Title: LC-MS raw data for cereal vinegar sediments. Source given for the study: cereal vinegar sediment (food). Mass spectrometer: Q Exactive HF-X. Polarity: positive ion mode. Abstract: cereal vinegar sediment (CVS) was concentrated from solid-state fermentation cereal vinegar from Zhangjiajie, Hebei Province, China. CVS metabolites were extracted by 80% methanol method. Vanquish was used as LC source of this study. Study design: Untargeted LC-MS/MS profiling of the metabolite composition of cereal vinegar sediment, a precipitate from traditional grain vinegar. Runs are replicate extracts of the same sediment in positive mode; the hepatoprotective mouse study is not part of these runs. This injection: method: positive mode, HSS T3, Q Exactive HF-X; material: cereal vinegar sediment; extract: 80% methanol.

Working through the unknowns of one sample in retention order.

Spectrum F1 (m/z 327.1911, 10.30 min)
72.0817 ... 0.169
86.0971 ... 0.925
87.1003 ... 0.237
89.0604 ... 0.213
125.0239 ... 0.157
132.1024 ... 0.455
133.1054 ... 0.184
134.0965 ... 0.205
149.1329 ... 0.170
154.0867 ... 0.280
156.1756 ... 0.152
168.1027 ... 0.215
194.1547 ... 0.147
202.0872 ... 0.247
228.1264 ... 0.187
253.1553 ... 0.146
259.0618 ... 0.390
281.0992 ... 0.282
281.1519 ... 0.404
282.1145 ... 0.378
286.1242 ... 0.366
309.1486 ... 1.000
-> Mass differences fit C2H6O to 281.1519. Small ions: 156.1756 C10H22N+, 154.0867 C8H12NO2+, 149.1329 C11H17+, 134.0965 C9H12N+, 132.1024 C6H14NO2+, 125.0239 C6H5O3+, 89.0604 C4H9O2+, 86.0971 C5H12N+.

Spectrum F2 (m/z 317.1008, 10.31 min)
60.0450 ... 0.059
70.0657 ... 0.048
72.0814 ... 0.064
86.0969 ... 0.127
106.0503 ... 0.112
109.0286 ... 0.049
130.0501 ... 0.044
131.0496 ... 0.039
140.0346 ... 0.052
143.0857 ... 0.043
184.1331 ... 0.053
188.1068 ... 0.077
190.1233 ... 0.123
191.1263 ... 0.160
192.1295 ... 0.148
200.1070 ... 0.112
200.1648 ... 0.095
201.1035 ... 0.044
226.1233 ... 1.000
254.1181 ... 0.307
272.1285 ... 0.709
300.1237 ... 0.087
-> Small ions: 140.0346 C6H6NO3+, 106.0503 C3H8NO3+, 86.0969 C5H12N+, 72.0814 C4H10N+, 60.0450 C2H6NO+.

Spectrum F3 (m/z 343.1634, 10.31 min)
72.0816 ... 0.177 (C4H10N+)
86.0972 ... 1.000 (C5H12N+)
99.0447 ... 0.107 (C5H7O2+)
109.1013 ... 0.021
113.0605 ... 0.055 (C6H9O2+)
132.1023 ... 0.040
147.0916 ... 0.022
166.1232 ... 0.083 (C10H16NO+ (C7H8NNaO3 lost))
181.0499 ... 0.020
184.1338 ... 0.331 (C10H18NO2+ (C7H6NNaO2 lost))
188.0687 ... 0.123 (C9H11NNaO2+ (C8H13NO2 lost))
196.0949 ... 0.162 (C8H15NNaO3+ (C9H9NO lost))
212.1290 ... 0.035
230.0798 ... 0.063 (C11H13NNaO3+ (C6H11NO lost))
325.1548 ... 0.027
343.1662 ... 0.278 (C17H24N2NaO4+ precursor)
-> Likely formula C17H24N2O4 ([M+Na]+, ion C17H24N2NaO4+). This ion alone may not settle the call.

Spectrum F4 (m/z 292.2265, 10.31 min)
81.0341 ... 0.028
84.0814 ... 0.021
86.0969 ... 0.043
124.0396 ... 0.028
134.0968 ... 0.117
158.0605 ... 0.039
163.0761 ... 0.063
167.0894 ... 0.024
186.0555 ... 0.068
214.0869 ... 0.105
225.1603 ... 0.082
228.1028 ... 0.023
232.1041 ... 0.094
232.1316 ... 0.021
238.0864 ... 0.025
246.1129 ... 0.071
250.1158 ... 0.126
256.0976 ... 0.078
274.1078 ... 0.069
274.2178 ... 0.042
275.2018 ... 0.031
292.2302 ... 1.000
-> Mass differences fit NH3 to 275.2018, H2O to 274.2178. Small ions: 134.0968 C9H12N+, 124.0396 C6H6NO2+, 86.0969 C5H12N+, 84.0814 C5H10N+, 81.0341 C5H5O+.

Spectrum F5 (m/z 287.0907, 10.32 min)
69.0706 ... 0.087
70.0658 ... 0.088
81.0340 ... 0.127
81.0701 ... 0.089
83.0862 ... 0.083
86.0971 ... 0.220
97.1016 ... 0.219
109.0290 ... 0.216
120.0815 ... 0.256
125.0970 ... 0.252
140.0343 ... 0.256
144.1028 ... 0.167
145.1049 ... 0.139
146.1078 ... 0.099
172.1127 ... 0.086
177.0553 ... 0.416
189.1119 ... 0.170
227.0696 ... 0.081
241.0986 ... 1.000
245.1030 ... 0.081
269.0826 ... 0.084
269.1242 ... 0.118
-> Small ions: 144.1028 C7H14NO2+, 140.0343 C6H6NO3+, 125.0970 C8H13O+, 120.0815 C8H10N+, 109.0290 C6H5O2+, 97.1016 C7H13+, 86.0971 C5H12N+, 83.0862 C6H11+, 81.0701 C6H9+, 81.0340 C5H5O+, 70.0658 C4H8N+, 69.0706 C5H9+.

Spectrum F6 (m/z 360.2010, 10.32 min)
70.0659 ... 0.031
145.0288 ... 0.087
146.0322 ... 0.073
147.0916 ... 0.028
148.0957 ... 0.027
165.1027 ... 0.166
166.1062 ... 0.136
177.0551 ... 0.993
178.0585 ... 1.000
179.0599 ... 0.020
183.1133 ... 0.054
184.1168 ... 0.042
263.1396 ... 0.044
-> Tentative composition C17H30NO7+. This ion alone may not settle the call. Much of the strong signal is not assigned to this ion.

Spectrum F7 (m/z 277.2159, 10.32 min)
67.0551 ... 0.177 (C5H7+)
69.0707 ... 0.158 (C5H9+)
81.0707 ... 0.242 (C6H9+ (C12H20O2 lost))
93.0706 ... 0.329 (C7H9+ (C11H20O2 lost))
95.0864 ... 0.209 (C7H11+ (C11H18O2 lost))
99.0808 ... 0.120 (C6H11O+ (C12H18O lost))
107.0862 ... 0.256 (C8H11+ (C10H18O2 lost))
109.1019 ... 0.187 (C8H13+ (C10H16O2 lost))
121.1016 ... 0.197 (C9H13+ (C9H16O2 lost))
133.1018 ... 0.167 (C10H13+ (C8H16O2 lost))
135.1175 ... 0.232 (C10H15+ (C8H14O2 lost))
149.1331 ... 0.188 (C11H17+ (C7H12O2 lost))
161.1330 ... 0.132 (C12H17+ (C6H12O2 lost))
163.0759 ... 0.153 (C10H11O2+ (C8H18 lost))
163.1122 ... 0.124 (C11H15O+ (C7H14O lost))
187.0877 ... 0.585
207.0812 ... 0.122
213.9696 ... 0.120
232.1455 ... 0.266
259.2054 ... 0.150
260.0930 ... 0.116
277.2172 ... 1.000 (C18H29O2+ precursor)
-> The ion is C18H29O2+.

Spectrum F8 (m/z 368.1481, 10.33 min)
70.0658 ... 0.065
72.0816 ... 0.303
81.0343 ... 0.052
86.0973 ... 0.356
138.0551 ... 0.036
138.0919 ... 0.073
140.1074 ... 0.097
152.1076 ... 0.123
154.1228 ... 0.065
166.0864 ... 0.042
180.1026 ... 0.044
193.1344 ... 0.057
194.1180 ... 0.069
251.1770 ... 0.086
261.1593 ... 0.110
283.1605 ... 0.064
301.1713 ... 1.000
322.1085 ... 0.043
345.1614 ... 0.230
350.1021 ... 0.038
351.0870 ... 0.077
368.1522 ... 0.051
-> Small ions: 152.1076 C9H14NO+, 140.1074 C8H14NO+, 138.0919 C8H12NO+, 86.0973 C5H12N+, 81.0343 C5H5O+, 72.0816 C4H10N+, 70.0658 C4H8N+.
